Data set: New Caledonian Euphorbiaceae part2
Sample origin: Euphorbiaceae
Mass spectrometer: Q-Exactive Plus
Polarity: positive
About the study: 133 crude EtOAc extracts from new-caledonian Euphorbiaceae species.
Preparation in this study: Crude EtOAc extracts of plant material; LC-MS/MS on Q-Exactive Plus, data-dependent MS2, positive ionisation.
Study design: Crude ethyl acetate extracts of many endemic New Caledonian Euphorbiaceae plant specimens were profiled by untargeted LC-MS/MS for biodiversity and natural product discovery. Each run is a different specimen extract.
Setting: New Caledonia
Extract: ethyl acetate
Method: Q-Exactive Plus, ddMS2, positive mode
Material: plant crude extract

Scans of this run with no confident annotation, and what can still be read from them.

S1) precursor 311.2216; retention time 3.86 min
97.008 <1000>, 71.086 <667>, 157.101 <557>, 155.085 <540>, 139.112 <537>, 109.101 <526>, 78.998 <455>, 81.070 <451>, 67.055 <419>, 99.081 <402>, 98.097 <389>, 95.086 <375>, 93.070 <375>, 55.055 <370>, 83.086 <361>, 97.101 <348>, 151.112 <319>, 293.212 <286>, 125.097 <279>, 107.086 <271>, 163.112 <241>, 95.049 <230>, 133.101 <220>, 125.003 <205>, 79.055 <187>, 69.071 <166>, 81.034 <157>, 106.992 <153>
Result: Small ions: 163.112 C11H15O+, 151.112 C10H15O+, 139.112 C9H15O+, 133.101 C10H13+, 125.097 C8H13O+, 109.101 C8H13+, 107.086 C8H11+, 99.081 C6H11O+, 98.097 C6H12N+, 97.101 C7H13+, 95.086 C7H11+, 95.049 C6H7O+, 93.070 C7H9+, 83.086 C6H11+, 81.070 C6H9+, 81.034 C5H5O+, 79.055 C6H7+, 71.086 C5H11+, 69.071 C5H9+, 67.055 C5H7+. No confident formula. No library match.

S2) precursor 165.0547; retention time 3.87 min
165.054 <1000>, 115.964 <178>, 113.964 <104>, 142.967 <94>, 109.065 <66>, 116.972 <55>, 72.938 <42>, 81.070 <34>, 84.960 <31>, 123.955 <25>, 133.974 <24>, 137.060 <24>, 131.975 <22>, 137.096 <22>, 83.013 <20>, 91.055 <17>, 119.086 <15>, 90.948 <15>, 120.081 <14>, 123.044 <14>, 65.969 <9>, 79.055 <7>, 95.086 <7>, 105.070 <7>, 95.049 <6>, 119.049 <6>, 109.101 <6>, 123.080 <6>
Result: Small ions: 123.044 C7H7O2+, 109.065 C7H9O+, 91.055 C7H7+, 83.013 C4H3O2+, 81.070 C6H9+. No confident formula. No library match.

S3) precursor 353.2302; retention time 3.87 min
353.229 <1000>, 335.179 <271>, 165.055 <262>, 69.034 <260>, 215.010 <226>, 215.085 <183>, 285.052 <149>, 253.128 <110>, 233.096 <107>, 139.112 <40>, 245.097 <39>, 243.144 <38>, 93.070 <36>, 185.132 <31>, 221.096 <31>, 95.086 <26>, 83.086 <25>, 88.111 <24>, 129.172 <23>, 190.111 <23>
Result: Small ions: 139.112 C9H15O+, 95.086 C7H11+, 93.070 C7H9+, 83.086 C6H11+, 69.034 C4H5O+. No confident formula. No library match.

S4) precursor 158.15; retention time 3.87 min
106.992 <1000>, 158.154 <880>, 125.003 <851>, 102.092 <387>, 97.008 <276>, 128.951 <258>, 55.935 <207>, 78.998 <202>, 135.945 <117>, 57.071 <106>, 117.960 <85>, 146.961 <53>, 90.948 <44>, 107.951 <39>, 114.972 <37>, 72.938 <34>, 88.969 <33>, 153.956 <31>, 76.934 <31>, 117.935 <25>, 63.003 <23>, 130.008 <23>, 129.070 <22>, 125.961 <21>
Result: No confident formula. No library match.

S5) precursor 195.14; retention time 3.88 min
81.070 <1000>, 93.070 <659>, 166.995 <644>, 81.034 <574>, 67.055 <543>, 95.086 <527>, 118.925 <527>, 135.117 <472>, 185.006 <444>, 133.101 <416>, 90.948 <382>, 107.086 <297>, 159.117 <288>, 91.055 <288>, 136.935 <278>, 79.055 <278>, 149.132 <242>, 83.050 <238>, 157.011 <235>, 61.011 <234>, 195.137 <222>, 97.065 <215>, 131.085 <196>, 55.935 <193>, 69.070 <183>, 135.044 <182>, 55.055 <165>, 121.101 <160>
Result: Small ions: 135.117 C10H15+, 121.101 C9H13+, 107.086 C8H11+, 97.065 C6H9O+, 95.086 C7H11+, 93.070 C7H9+, 91.055 C7H7+, 83.050 C5H7O+, 81.070 C6H9+, 81.034 C5H5O+, 79.055 C6H7+, 69.070 C5H9+, 67.055 C5H7+, 55.055 C4H7+. Commonly read as 91.055 (benzyl or tropylium), though other structures fit. No confident formula. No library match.

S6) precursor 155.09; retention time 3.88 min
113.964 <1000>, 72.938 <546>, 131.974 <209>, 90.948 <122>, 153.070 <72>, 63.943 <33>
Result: Reads as inorganic or metal-containing ion.

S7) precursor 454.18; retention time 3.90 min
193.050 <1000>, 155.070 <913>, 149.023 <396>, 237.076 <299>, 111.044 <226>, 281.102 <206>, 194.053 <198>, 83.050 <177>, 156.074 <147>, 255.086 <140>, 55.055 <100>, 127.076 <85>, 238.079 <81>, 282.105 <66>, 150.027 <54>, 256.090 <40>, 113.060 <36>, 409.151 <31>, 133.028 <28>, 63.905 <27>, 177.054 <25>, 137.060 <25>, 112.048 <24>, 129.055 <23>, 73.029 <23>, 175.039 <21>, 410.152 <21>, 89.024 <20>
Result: Best ion formula, uncertain: C22H29O10+. What was isolated is the M+1 isotope of that ion.

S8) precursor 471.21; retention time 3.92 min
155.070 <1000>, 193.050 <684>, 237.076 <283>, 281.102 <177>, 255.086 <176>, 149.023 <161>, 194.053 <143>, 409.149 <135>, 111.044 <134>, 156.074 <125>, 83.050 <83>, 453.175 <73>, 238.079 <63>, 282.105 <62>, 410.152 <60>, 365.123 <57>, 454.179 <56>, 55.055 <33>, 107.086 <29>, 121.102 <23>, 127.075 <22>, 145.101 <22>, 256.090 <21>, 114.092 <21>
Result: Small ions: 111.044 C6H7O2+, 83.050 C5H7O+. No confident formula. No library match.

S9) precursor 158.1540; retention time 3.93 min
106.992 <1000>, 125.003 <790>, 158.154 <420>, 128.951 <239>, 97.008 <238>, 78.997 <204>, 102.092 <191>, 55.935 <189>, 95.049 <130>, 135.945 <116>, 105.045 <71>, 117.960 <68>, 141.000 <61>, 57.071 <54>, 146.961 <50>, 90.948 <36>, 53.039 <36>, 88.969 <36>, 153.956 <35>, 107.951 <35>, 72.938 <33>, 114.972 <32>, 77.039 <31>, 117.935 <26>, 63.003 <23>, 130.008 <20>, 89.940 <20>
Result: Small ions: 102.092 C5H12NO+, 57.071 C4H9+. No confident formula. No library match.

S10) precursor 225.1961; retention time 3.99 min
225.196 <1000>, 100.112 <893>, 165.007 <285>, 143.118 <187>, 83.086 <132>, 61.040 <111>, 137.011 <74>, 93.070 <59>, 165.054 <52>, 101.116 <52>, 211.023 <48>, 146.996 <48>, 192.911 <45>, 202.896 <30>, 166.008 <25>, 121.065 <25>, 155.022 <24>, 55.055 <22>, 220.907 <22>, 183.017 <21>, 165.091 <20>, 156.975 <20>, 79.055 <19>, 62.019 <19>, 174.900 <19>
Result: Small ions: 143.118 C7H15N2O+, 100.112 C6H14N+, 93.070 C7H9+, 83.086 C6H11+. No confident formula. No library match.

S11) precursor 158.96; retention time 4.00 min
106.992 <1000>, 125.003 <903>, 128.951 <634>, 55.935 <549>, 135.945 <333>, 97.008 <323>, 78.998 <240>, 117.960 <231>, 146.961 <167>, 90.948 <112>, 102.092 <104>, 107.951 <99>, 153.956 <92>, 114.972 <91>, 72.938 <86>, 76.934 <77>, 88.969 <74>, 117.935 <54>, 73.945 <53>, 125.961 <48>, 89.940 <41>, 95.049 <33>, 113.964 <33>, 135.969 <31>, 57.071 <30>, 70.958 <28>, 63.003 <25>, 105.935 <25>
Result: Probably not a sample metabolite as such: calcium adduct ion, CaC4H2NO2Na+.

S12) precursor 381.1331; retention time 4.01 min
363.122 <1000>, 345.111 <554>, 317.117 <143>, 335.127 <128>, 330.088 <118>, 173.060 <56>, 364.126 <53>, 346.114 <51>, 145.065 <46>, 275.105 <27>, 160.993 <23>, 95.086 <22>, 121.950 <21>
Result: No confident formula. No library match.

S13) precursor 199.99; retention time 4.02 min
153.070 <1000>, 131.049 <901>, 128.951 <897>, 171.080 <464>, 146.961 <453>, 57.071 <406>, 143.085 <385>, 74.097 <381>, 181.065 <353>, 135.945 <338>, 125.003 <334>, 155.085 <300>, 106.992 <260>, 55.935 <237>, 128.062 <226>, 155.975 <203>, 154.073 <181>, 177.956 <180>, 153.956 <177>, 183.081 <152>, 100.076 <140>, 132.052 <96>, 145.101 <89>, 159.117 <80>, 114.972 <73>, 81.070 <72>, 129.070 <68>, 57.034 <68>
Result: Probably not a sample metabolite as such: iron adduct ion, FeC4H13O3Cl+. This scan alone may not settle the call.

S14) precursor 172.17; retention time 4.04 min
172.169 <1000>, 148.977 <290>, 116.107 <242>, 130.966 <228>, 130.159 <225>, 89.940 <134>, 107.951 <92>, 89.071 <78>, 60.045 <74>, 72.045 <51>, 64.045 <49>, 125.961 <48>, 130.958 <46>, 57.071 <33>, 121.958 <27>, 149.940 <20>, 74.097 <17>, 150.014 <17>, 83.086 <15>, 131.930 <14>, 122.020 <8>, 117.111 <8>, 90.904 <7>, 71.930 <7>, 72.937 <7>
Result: Small ions: 130.159 C8H20N+, 116.107 C6H14NO+, 83.086 C6H11+, 74.097 C4H12N+, 72.045 C3H6NO+, 60.045 C2H6NO+. No confident formula. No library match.

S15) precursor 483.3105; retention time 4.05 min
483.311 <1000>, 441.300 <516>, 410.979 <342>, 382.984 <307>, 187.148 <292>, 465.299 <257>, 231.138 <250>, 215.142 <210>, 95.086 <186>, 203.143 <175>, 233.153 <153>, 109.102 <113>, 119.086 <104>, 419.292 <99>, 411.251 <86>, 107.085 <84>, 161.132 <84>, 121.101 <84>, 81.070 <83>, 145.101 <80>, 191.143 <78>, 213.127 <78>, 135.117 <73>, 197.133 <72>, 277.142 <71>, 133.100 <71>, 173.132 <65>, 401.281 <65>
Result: Small ions: 173.132 C13H17+, 135.117 C10H15+, 121.101 C9H13+, 119.086 C9H11+, 109.102 C8H13+, 107.085 C8H11+, 95.086 C7H11+, 81.070 C6H9+. No confident formula. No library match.

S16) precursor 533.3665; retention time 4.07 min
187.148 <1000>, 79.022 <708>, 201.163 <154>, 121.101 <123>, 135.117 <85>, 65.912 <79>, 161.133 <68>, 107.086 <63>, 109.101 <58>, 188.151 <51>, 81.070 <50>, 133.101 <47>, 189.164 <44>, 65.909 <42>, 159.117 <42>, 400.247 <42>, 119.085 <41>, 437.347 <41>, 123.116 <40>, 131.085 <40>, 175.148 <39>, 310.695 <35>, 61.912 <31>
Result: Small ions: 161.133 C12H17+, 135.117 C10H15+, 121.101 C9H13+, 109.101 C8H13+, 107.086 C8H11+, 81.070 C6H9+. No confident formula. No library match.

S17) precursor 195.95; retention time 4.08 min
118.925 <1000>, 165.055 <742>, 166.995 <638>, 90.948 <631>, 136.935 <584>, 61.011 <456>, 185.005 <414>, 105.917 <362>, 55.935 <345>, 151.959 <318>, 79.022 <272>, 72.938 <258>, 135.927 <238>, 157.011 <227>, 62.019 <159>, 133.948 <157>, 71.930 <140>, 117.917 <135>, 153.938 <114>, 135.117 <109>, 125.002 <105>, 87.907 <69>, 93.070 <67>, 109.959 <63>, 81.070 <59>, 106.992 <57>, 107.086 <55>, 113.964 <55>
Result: Probably not a sample metabolite as such: iron adduct ion, FeC4H4N4S+.

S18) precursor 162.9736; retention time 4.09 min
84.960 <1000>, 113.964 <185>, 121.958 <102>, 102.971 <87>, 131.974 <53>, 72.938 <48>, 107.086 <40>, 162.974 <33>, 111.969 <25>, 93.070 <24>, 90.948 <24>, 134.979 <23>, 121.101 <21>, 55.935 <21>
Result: Reads as inorganic or metal-containing ion.

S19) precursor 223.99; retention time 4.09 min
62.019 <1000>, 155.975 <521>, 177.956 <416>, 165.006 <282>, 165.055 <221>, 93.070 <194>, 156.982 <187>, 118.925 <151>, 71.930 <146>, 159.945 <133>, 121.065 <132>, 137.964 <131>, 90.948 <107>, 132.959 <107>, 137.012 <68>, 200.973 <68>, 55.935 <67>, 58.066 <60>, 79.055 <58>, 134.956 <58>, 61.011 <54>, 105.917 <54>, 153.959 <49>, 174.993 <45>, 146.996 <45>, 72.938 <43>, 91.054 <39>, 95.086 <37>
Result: Reads as inorganic or metal-containing ion. This scan alone may not settle the call.
